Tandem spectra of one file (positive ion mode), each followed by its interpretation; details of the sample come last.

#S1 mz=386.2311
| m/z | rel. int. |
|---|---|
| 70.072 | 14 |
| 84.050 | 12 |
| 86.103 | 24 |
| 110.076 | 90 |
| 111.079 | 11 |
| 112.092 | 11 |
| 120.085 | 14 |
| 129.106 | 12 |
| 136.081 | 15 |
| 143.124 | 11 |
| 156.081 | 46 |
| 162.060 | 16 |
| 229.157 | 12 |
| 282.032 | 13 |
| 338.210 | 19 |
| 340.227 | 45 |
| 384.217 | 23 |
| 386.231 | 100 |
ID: Best ion formula, uncertain: C18H32N3O6+. This scan alone may not settle the call. Retention 167 s.

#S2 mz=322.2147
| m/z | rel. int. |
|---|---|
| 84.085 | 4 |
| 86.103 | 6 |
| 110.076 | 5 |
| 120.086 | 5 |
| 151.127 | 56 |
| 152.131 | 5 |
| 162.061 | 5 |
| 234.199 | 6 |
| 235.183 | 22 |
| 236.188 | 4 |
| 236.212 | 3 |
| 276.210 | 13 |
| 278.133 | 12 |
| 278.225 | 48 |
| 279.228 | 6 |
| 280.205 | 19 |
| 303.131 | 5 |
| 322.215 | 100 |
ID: Losses from the precursor: C2H2O to 280.205, CO2 to 278.225, CH2O2 to 276.210. Candidate ion formulas, none certain: C15H33NO4P+ (score 0.10, explains 56%). Retention 169 s.

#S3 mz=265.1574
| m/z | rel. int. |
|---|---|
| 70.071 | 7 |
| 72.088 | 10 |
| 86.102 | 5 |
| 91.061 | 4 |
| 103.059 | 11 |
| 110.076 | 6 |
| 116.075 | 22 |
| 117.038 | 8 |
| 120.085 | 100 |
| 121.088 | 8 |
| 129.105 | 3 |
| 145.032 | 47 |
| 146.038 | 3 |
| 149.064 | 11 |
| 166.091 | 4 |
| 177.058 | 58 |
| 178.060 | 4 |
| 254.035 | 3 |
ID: C14H21N2O3+; most likely C14H20N2O3 as [M+H]+. No structure assigned. Some main peaks are unassigned, so the spectrum may be mixed. Retention 170 s.

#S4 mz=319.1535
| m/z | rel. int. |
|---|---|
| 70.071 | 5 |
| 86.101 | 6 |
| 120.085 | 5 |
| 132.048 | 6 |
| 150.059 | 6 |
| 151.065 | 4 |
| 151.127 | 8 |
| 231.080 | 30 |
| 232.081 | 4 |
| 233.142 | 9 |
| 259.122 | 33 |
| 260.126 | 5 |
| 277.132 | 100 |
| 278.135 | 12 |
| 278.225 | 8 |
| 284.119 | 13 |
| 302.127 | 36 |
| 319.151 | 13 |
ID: Best ion formula, uncertain: C14H19N6O3+. This scan alone may not settle the call. (p = 0.73). Retention 171 s.
Annotated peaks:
  231.080: C12H11N2O3+
  233.142: C12H17N4O+
  259.122: C13H15N4O2+
  277.132: C13H17N4O3+
  302.127: C14H16N5O3+
  319.151: C14H19N6O3+ precursor

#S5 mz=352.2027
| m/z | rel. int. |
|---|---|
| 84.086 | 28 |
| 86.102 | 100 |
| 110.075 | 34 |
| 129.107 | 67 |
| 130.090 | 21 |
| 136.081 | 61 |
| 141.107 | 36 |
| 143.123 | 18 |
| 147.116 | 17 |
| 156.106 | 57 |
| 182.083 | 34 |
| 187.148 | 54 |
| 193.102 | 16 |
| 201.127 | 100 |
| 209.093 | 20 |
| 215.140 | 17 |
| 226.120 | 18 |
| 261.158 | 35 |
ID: Not annotated. Retention 173 s.

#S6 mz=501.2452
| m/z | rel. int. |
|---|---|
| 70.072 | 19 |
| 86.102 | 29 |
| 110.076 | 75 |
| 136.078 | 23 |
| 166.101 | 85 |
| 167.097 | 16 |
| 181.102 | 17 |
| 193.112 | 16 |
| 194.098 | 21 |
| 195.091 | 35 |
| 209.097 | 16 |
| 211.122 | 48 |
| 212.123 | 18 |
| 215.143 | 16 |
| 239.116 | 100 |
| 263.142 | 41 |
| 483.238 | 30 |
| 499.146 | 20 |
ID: Losses from the precursor: H2O to 483.238. Retention 174 s.

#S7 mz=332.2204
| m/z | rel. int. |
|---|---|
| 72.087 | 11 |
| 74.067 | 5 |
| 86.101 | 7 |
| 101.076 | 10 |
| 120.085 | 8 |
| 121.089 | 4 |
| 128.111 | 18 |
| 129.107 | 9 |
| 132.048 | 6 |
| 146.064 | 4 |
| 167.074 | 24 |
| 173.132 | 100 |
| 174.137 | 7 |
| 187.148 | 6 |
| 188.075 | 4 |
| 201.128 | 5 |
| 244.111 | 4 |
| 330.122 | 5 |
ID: C15H30N3O5+; most likely C15H29N3O5 as [M+H]+. No structure assigned. This scan alone may not settle the call. (p = 0.83). Retention 175 s.
Annotated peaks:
  173.132: C13H17+
  187.148: C14H19+
  201.128: C14H17O+

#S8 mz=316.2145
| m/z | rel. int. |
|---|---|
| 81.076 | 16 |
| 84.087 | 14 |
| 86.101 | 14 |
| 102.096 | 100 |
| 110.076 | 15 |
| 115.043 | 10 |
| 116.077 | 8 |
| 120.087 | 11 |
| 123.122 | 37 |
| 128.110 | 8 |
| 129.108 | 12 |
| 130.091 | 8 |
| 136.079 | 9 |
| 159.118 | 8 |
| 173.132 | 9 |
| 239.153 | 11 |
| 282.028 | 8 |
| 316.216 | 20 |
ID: Composition C16H30NO5+; not identified further. This scan alone may not settle the call. Some main peaks are unassigned, so the spectrum may be mixed. Retention 177 s.

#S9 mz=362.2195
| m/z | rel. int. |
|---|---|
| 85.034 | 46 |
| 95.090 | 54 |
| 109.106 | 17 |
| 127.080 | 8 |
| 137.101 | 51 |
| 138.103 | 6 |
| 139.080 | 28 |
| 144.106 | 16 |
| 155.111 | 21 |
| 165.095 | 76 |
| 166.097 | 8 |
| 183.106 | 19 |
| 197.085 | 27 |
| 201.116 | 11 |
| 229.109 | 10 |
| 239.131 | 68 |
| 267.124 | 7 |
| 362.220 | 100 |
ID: Best ion formula, uncertain: C17H32NO7+. Some main peaks are unassigned, so the spectrum may be mixed. Retention 178 s.

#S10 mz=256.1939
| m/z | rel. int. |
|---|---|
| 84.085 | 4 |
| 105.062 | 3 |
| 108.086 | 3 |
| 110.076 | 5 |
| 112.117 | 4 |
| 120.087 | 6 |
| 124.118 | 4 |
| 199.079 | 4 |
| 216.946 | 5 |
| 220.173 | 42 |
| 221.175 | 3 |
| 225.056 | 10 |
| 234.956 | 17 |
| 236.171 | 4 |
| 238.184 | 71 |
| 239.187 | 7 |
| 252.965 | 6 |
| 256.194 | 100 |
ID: C14H26NO3+; most likely C14H25NO3 as [M+H]+. No structure assigned. This scan alone may not settle the call. (p = 0.83). Retention 178 s.
Annotated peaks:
  220.173: C14H22NO+
  238.184: C14H24NO2+
  256.194: C14H26NO3+ precursor

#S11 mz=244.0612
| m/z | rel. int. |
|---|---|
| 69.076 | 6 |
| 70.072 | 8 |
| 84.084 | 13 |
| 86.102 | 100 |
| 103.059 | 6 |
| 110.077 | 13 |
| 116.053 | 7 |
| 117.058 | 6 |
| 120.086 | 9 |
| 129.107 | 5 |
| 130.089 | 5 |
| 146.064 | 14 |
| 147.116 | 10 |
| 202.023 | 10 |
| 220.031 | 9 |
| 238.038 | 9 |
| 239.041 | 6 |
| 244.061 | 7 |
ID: Best ion formula, uncertain: C11H11NNaO4+. This ion alone may not settle the call. Some main peaks are unassigned, so the spectrum may be mixed. Retention 179 s.

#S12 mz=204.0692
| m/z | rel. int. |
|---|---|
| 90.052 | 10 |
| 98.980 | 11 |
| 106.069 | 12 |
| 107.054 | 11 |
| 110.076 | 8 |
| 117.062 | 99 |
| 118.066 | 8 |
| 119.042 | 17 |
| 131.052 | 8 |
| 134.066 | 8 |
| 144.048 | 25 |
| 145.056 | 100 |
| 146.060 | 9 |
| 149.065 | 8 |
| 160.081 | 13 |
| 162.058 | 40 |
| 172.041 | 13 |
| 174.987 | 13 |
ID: Losses from the precursor: C2H2O to 162.058, C2H4O2 to 144.048. Candidate ion formulas, none certain: C8H14NO3S+ (score 0.82, explains 73%). Assuming C8H14NO3S+: fragment formulas: 162.058 C6H12NO2S+, 160.081 C7H14NOS+, 149.065 C6H13O2S+, 144.048 C6H10NOS+, 107.054 C4H11OS+, 106.069 C4H12NS+. Retention 180 s.

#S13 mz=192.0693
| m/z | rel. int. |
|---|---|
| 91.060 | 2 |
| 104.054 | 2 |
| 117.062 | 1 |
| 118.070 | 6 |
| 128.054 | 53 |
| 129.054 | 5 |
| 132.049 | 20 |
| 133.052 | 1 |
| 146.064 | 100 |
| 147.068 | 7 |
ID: [M+H]+ of C7H13NO3S; best candidate, uncertain: N-acetyl-dl-methionine, CSCCC(NC(C)=O)C(=O)O. Class: Carboxylic acids and derivatives. (p = 0.52). Retention 183 s.
Candidates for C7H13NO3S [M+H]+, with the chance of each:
  N-acetyl-dl-methionine, CSCCC(NC(C)=O)C(=O)O, p=52%
  CC(=O)CNC(CCS)C(=O)O, p=5%
  none of these, p=43%
Annotated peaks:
  118.070: C5H12NS+
  128.054: C6H10NS+
  129.054: C6H9O3+
  132.049: C5H10NOS+
  146.064: C6H12NOS+

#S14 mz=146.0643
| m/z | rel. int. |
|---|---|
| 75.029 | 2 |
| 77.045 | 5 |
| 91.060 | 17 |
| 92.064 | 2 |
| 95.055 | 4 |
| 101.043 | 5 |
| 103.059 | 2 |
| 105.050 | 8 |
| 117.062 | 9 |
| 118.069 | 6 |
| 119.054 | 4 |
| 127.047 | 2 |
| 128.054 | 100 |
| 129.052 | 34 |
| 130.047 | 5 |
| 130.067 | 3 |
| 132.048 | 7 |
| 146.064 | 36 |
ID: C6H12NOS+; most likely C6H11NOS as [M+H]+. No structure assigned. This scan alone may not settle the call. (p = 0.77). Retention 183 s.
Annotated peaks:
  91.060: C4H11S+
  101.043: C5H9S+
  118.069: C5H12NS+
  119.054: C5H11OS+
  128.054: C6H10NS+
  132.048: C5H10NOS+
  146.064: C6H12NOS+ precursor

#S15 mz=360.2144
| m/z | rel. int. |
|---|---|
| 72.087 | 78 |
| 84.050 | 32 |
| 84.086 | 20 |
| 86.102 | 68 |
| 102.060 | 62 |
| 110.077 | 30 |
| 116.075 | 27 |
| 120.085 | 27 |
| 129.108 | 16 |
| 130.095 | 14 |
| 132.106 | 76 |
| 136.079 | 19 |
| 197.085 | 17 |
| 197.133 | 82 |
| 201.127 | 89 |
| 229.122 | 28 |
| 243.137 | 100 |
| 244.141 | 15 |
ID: C16H30N3O6+; most likely C16H29N3O6 as [M+H]+. No structure assigned. Some main peaks are unassigned, so the spectrum may be mixed. Retention 187 s.

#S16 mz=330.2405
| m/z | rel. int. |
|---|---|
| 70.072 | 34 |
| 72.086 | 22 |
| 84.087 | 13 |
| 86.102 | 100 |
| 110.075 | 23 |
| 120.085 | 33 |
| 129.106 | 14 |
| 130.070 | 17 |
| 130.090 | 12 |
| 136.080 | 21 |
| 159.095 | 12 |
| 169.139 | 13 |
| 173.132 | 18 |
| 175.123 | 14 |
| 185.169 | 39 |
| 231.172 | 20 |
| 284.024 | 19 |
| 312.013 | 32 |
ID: Best ion formula, uncertain: C16H32N3O4+. This scan alone may not settle the call. Some main peaks are unassigned, so the spectrum may be mixed. Retention 190 s.

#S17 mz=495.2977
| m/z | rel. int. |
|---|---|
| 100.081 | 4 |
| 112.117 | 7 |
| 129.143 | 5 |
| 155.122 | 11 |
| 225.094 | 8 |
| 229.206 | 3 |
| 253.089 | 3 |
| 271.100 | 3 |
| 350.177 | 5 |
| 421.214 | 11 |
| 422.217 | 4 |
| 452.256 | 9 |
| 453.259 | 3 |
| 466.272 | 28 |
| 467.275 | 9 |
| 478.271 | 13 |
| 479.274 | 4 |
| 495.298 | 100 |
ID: C28H39N4O4+; most likely C28H38N4O4 as [M+H]+. No structure assigned. Class: Macrolactams. (p = 0.77). Retention 192 s.
Candidates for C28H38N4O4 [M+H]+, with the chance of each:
  O=C1CC2NCCCNCCCCN(CCCN1)C(=O)CCc1ccc(O)c(c1)Oc1ccc2cc1 (in silico), p=17%
  none of these, p=83%
Annotated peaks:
  225.094: C15H13O2+
  253.089: C16H13O3+
  350.177: C22H24NO3+
  421.214: C25H29N2O4+
  452.256: C26H34N3O4+
  466.272: C27H36N3O4+
  478.271: C28H36N3O4+
  495.298: C28H39N4O4+ precursor

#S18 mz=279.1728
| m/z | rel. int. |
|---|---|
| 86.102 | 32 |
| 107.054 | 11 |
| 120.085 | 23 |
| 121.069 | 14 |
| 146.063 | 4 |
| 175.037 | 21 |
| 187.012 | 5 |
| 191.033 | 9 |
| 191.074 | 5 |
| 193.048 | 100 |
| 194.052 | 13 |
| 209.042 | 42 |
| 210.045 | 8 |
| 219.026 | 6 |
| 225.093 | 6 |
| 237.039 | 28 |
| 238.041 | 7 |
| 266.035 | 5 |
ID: Best ion formula, uncertain: C15H23N2O3+. This scan alone may not settle the call. Some main peaks are unassigned, so the spectrum may be mixed. Retention 194 s.

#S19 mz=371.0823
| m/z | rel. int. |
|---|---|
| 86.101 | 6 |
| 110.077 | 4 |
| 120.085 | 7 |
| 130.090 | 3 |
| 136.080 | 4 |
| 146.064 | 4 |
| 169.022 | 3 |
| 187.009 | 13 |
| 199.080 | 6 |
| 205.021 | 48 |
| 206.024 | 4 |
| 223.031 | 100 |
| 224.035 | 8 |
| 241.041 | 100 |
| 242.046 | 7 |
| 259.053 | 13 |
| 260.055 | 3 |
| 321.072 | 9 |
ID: Likely metal adduct ion. This scan alone may not settle the call. (p = 0.70). Retention 196 s.

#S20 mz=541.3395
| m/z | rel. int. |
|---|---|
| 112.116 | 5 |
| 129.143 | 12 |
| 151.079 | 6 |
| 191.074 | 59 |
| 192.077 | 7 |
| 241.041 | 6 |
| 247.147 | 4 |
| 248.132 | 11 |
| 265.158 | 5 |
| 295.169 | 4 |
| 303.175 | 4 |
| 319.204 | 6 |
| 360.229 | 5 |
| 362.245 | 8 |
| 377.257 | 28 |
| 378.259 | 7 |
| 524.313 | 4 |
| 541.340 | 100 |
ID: C30H45N4O5+; most likely C30H44N4O5 as [M+H]+. No structure assigned. (p = 0.73). Retention 197 s.
Annotated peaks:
  319.204: C18H27N2O3+
  360.229: C20H30N3O3+
  362.245: C20H32N3O3+
  377.257: C20H33N4O3+
  524.313: C30H42N3O5+
  541.340: C30H45N4O5+ precursor

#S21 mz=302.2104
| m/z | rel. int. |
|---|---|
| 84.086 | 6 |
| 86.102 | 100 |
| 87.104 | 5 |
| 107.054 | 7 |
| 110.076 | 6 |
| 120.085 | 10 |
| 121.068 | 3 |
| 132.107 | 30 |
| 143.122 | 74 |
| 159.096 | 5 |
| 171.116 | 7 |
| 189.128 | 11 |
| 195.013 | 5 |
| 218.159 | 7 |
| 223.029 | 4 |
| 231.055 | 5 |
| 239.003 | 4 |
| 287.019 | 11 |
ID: Best ion formula, uncertain: C14H28N3O4+. Some main peaks are unassigned, so the spectrum may be mixed. Retention 199 s.

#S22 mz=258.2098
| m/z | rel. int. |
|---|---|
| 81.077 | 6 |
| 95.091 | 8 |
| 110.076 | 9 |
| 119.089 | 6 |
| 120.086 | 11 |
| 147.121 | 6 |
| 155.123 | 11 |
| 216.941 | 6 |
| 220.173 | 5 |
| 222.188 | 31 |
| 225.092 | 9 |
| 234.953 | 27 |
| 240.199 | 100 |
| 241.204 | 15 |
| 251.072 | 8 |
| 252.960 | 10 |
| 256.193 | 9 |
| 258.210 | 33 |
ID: C14H28NO3+; most likely C14H27NO3 as [M+H]+. No structure assigned. (p = 0.87). Retention 199 s.
Candidates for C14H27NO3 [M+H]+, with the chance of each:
  CC1NC(CCCCCCCC(=O)O)CCC1O, p=12%
  none of these, p=88%
Annotated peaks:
  222.188: C14H24NO+
  240.199: C14H26NO2+
  258.210: C14H28NO3+ precursor

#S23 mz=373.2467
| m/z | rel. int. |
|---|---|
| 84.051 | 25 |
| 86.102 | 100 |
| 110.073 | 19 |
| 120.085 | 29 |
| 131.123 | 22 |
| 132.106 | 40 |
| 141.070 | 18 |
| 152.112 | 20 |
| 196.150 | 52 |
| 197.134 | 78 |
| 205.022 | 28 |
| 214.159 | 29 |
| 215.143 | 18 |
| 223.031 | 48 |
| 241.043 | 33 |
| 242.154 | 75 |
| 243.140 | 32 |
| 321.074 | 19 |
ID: C17H33N4O5+; most likely C17H32N4O5 as [M+H]+. No structure assigned. Some main peaks are unassigned, so the spectrum may be mixed. Retention 200 s.

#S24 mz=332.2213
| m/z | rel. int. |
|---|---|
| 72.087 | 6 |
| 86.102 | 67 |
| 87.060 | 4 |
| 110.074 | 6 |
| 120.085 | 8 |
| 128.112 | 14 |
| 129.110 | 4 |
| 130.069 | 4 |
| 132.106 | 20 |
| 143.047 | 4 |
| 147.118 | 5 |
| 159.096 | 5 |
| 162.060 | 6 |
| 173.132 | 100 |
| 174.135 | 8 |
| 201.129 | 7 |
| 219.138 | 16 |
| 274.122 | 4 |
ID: Best ion formula, uncertain: C15H30N3O5+. (p = 0.68). Retention 201 s.
Candidates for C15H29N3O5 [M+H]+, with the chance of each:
  Ser-Leu-Leu, CC(C)CC(NC(=O)C(CC(C)C)NC(=O)C(N)CO)C(=O)O, p=15%
  Ser-Ile-Ile, CCC(C)C(NC(=O)C(NC(=O)C(N)CO)C(C)CC)C(=O)O, p=4%
  Thr-Val-Leu, CC(C)CC(NC(=O)C(NC(=O)C(N)C(C)O)C(C)C)C(=O)O, p=4%
  Ser-Ile-Leu, CCC(C)C(NC(=O)C(N)CO)C(=O)NC(CC(C)C)C(=O)O, p=4%
  Ser-Leu-Ile, CCC(C)C(NC(=O)C(CC(C)C)NC(=O)C(N)CO)C(=O)O, p=3%
  none of these, p=70%
Annotated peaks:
  143.047: C5H7N2O3+
  147.118: C11H15+
  173.132: C13H17+
  201.129: C14H17O+

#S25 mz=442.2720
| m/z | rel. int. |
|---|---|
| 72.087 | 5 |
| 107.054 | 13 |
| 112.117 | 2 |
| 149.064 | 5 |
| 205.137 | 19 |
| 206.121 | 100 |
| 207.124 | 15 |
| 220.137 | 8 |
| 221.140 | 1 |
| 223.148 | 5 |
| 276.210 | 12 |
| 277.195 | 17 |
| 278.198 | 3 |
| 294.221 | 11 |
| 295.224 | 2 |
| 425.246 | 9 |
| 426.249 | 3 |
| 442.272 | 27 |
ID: Best ion formula, uncertain: C25H36N3O4+. This scan alone may not settle the call. Some main peaks are unassigned, so the spectrum may be mixed. Retention 202 s.

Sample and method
Organism: Mus musculus
Acquired on: impact
Latitude and longitude as deposited: 32.84 N, 117.26 W
Treatment: uninfected control
Method: LC-MS C18 positive ESI, maXis Impact
Extract: 50% methanol
Health: healthy
Infection phase: post
Time: day 10 post-infection
Material: feces
Keywords: Chagas, fecal, Trypanosoma cruzi
MassIVE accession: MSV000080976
